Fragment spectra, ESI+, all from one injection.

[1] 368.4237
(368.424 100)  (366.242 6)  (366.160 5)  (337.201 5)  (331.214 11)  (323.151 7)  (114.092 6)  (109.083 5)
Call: Ion formula probably C25H54N+. tR 11.8 min.

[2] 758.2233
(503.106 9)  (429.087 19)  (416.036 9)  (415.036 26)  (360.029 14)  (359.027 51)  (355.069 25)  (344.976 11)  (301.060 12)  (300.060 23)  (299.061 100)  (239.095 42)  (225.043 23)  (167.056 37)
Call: Likely siloxane background ion. tR 12.1 min.

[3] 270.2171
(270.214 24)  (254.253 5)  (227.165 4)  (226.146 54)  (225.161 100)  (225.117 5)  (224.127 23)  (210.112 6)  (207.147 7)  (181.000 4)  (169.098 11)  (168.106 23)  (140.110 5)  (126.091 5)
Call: Ion formula probably C14H28N3O2+. A better scan would help confirm this. tR 12.2 min.

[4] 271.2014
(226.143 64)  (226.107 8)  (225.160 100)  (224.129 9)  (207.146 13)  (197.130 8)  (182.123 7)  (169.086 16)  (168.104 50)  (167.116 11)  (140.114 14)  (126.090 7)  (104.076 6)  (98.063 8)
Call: Precursor loses C2H7N to 226.143, C2H6O to 225.160. tR 12.7 min.

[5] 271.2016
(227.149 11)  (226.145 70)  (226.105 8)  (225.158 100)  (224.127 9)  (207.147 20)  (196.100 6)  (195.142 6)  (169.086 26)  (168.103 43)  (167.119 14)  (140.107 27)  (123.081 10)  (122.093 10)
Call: Precursor loses C2H7N to 226.145. By mass alone: 169.086 C9H13O3+, 140.107 C8H14NO+, 123.081 C8H11O+. tR 12.9 min.

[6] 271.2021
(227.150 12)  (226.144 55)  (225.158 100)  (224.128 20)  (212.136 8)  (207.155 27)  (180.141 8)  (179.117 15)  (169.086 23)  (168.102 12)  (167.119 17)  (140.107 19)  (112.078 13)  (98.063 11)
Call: Precursor loses C2H7N to 226.144. By mass alone: 169.086 C9H13O3+, 140.107 C8H14NO+. Candidate ion formulas, none certain: C14H27N2O3+, score 0.20. tR 12.9 min.

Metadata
Mass spectrometer: maXis
Method: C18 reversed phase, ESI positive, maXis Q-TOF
Run type: standard
Project: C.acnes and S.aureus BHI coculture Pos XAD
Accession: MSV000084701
